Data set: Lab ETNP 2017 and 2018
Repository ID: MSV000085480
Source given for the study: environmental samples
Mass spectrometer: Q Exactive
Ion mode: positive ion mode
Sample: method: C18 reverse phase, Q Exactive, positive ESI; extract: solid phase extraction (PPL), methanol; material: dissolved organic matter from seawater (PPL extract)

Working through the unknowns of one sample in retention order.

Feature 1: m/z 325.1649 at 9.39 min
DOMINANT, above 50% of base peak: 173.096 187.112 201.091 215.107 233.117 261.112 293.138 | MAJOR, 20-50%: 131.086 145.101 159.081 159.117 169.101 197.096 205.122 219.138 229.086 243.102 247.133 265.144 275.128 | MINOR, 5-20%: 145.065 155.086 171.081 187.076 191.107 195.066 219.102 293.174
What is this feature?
Likely formula C17H24O6 ([M+H]+, ion C17H25O6+). (p = 0.87).
Peak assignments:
  293.138: C16H21O5+
  275.128: C16H19O4+
  265.144: C15H21O4+
  261.112: C15H17O4+
  247.133: C15H19O3+
  243.102: C15H15O3+
  233.117: C14H17O3+
  229.086: C14H13O3+
  219.138: C14H19O2+
  219.102: C13H15O3+
  215.107: C14H15O2+
  205.122: C13H17O2+
  197.096: C14H13O+
  195.066: C10H11O4+
  191.107: C12H15O2+
  187.112: C13H15O+
  173.096: C12H13O+
  171.081: C12H11O+
  169.101: C13H13+
  159.117: C12H15+
  159.081: C11H11O+
  155.086: C12H11+
  145.065: C10H9O+
  131.086: C10H11+

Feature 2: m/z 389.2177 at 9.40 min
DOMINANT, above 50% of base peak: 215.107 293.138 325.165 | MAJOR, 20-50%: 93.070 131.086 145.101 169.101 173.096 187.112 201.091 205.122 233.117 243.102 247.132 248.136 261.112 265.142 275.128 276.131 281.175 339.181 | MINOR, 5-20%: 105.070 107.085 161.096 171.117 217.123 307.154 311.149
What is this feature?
Best ion formula, uncertain: C19H33O8+. (p = 0.56).
Peak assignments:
  339.181: C18H27O6+
  325.165: C17H25O6+
  311.149: C16H23O6+
  307.154: C17H23O5+
  293.138: C16H21O5+
  281.175: C16H25O4+
  275.128: C16H19O4+
  205.122: C13H17O2+
  201.091: C13H13O2+
  187.112: C13H15O+
  173.096: C12H13O+
  171.117: C13H15+
  169.101: C13H13+
  161.096: C11H13O+
  131.086: C10H11+
  107.085: C8H11+
  105.070: C8H9+
  93.070: C7H9+

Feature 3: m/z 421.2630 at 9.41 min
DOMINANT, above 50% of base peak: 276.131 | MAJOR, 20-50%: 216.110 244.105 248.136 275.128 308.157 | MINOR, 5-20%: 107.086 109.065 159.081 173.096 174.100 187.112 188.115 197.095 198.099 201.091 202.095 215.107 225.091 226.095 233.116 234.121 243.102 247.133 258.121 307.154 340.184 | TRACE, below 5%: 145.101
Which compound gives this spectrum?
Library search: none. No confident formula. Fragments with one fitting formula: 109.065 C7H9O+, 107.086 C8H11+.

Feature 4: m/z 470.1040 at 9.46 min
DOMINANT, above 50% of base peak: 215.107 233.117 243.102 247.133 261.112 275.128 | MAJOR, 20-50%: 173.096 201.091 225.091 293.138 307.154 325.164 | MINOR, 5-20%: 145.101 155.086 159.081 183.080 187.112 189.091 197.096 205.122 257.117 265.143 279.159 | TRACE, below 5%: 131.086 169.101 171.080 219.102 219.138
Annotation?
Likely calcium adduct ion: CaC18H26N2O8S+. (p = 0.56)

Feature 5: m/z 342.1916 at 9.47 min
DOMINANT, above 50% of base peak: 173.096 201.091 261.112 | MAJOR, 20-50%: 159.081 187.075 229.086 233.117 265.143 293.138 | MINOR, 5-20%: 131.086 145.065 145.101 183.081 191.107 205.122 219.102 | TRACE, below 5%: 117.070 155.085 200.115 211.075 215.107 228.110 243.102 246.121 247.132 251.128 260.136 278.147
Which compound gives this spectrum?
Likely formula C17H24O6 ([M+NH4]+, ion C17H28NO6+). (p = 0.99).
Peak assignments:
  293.138: C16H21O5+
  265.143: C15H21O4+
  261.112: C15H17O4+
  233.117: C14H17O3+
  229.086: C14H13O3+
  205.122: C13H17O2+
  191.107: C12H15O2+
  187.075: C12H11O2+
  183.081: C13H11O+
  173.096: C12H13O+
  159.081: C11H11O+
  155.085: C12H11+
  145.065: C10H9O+
  131.086: C10H11+

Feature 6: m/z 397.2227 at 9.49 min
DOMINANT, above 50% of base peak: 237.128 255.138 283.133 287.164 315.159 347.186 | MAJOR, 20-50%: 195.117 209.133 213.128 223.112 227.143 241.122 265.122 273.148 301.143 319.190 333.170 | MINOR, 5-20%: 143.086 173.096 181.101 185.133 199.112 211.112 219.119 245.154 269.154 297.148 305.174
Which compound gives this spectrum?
Likely calcium adduct ion: CaC15H37N2O7+. (p = 0.56)

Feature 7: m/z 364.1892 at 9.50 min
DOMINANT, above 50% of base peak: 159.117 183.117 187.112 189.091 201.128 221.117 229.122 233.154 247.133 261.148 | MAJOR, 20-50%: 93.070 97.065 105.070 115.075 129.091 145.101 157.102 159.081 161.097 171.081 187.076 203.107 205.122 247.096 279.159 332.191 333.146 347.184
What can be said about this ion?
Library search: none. No confident formula. Neutral losses: CH5N to 333.146. Fragments with one fitting formula: 159.117 C12H15+, 157.102 C12H13+, 129.091 C7H13O2+, 115.075 C6H11O2+, 105.070 C8H9+, 97.065 C6H9O+, 93.070 C7H9+.

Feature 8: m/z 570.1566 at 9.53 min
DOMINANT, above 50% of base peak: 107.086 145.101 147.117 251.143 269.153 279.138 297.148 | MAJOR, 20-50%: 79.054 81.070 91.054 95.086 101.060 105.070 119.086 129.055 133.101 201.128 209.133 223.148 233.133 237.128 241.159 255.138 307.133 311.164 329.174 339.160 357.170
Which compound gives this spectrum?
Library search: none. Formula candidates: C23H28N3O14+ 0.19. Fragments with one fitting formula: 147.117 C11H15+, 133.101 C10H13+, 129.055 C6H9O3+, 119.086 C9H11+, 107.086 C8H11+, 105.070 C8H9+, 101.060 C5H9O2+, 95.086 C7H11+, 91.054 C7H7+, 81.070 C6H9+, 79.054 C6H7+. Often a marker: 91.054 (benzyl or tropylium); isomers are possible.

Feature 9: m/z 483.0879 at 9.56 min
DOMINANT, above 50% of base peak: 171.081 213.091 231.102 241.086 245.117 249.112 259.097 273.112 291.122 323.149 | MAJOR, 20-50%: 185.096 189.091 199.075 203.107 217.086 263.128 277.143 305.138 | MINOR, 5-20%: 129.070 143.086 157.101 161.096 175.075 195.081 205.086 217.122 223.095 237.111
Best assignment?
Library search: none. No confident formula. Fragments with one fitting formula: 157.101 C12H13+, 143.086 C11H11+, 129.070 C10H9+.

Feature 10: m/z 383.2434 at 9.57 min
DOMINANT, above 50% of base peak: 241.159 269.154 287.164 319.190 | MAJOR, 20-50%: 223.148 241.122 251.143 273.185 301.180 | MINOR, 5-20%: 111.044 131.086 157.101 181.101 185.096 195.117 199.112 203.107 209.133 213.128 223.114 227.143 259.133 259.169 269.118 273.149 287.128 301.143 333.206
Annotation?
Best ion formula, uncertain: C21H35O6+. (p = 0.72).
Peak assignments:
  333.206: C20H29O4+
  319.190: C19H27O4+
  301.180: C19H25O3+
  287.164: C18H23O3+
  273.185: C18H25O2+
  269.154: C18H21O2+
  251.143: C18H19O+
  209.133: C16H17+
  203.107: C13H15O2+
  199.112: C14H15O+
  195.117: C15H15+
  185.096: C13H13O+
  181.101: C14H13+
  157.101: C12H13+
  131.086: C10H11+
  111.044: C6H7O2+

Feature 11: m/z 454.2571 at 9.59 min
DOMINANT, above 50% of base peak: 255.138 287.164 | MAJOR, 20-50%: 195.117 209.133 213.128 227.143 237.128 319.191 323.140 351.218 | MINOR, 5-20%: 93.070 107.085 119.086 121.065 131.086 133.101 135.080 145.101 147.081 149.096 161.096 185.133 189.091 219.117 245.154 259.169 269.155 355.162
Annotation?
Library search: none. No confident formula. Fragments with one fitting formula: 149.096 C10H13O+, 135.080 C9H11O+, 133.101 C10H13+, 131.086 C10H11+, 121.065 C8H9O+, 119.086 C9H11+, 107.085 C8H11+, 93.070 C7H9+.

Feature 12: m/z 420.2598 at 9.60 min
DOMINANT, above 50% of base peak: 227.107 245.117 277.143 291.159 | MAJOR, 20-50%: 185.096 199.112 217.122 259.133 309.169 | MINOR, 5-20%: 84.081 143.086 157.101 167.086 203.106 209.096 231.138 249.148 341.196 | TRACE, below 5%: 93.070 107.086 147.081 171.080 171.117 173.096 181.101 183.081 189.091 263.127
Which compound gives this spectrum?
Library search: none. No confident formula. Fragments with one fitting formula: 157.101 C12H13+, 143.086 C11H11+, 84.081 C5H10N+.

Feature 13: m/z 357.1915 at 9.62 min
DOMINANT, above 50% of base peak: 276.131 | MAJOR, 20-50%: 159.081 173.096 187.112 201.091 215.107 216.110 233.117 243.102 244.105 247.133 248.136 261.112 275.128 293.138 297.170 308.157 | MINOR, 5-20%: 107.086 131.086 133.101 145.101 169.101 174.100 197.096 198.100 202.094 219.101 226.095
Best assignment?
Best ion formula, uncertain: C18H29O7+. This ion alone may not settle the call.

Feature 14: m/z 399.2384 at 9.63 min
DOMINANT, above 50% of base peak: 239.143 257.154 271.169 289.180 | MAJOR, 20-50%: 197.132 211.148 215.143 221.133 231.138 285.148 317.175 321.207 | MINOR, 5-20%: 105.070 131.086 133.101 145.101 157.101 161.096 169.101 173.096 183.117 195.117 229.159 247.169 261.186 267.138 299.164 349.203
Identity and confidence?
Best ion formula, uncertain: C21H35O7+. (p = 0.56).
Peak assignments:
  321.207: C19H29O4+
  317.175: C19H25O4+
  299.164: C19H23O3+
  289.180: C18H25O3+
  285.148: C18H21O3+
  271.169: C18H23O2+
  267.138: C18H19O2+
  261.186: C17H25O2+
  247.169: C16H23O2+
  215.143: C15H19O+
  211.148: C16H19+
  197.132: C15H17+
  195.117: C15H15+
  183.117: C14H15+
  173.096: C12H13O+
  169.101: C13H13+
  161.096: C11H13O+
  157.101: C12H13+
  133.101: C10H13+
  131.086: C10H11+
  105.070: C8H9+

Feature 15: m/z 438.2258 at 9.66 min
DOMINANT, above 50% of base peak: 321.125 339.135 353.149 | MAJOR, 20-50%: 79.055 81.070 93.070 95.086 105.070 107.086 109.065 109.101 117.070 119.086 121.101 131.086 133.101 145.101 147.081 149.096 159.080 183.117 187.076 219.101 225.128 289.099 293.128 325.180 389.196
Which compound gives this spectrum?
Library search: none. No confident formula. Fragments with one fitting formula: 149.096 C10H13O+, 133.101 C10H13+, 131.086 C10H11+, 121.101 C9H13+, 119.086 C9H11+, 117.070 C9H9+, 109.101 C8H13+, 109.065 C7H9O+, 107.086 C8H11+, 105.070 C8H9+, 95.086 C7H11+, 93.070 C7H9+, 81.070 C6H9+, 79.055 C6H7+.

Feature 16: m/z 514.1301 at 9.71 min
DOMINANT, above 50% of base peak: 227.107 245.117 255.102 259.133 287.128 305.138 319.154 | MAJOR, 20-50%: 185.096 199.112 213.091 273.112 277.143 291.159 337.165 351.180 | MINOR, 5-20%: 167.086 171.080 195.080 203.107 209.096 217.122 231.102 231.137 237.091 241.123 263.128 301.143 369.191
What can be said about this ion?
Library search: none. Formula candidates: C20H24N3O13+ 0.14.

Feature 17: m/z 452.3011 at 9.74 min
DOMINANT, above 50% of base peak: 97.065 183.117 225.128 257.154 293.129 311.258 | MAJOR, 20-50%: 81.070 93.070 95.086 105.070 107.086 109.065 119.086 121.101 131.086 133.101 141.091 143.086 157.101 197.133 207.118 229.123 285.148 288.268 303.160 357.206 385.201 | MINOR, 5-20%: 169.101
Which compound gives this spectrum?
Best ion formula, uncertain: C25H42NO6+. (p = 0.57).
Peak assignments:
  357.206: C22H29O4+
  311.258: C19H35O3+
  288.268: C20H34N+
  229.123: C15H17O2+
  225.128: C16H17O+
  207.118: C16H15+
  197.133: C15H17+
  183.117: C14H15+
  169.101: C13H13+
  157.101: C12H13+
  143.086: C11H11+
  141.091: C8H13O2+
  133.101: C10H13+
  131.086: C10H11+
  121.101: C9H13+
  119.086: C9H11+
  109.065: C7H9O+
  107.086: C8H11+
  105.070: C8H9+
  97.065: C6H9O+
  95.086: C7H11+
  93.070: C7H9+
  81.070: C6H9+

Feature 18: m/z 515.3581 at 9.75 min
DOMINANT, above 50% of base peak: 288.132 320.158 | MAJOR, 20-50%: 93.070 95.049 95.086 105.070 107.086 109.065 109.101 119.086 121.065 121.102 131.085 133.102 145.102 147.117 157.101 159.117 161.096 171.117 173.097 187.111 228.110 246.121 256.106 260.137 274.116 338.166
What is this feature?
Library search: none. No confident formula. Fragments with one fitting formula: 171.117 C13H15+, 159.117 C12H15+, 157.101 C12H13+, 147.117 C11H15+, 133.102 C10H13+, 131.085 C10H11+, 121.102 C9H13+, 121.065 C8H9O+, 119.086 C9H11+, 109.101 C8H13+, 109.065 C7H9O+, 107.086 C8H11+, 105.070 C8H9+, 95.086 C7H11+, 95.049 C6H7O+, 93.070 C7H9+.

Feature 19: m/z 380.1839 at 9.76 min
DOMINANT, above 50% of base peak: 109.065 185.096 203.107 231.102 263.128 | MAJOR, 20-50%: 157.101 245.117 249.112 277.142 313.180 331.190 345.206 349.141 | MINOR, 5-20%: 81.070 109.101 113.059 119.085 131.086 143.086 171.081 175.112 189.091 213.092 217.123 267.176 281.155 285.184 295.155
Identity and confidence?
Likely calcium adduct ion: CaC17H33O5Na+. (p = 0.56)
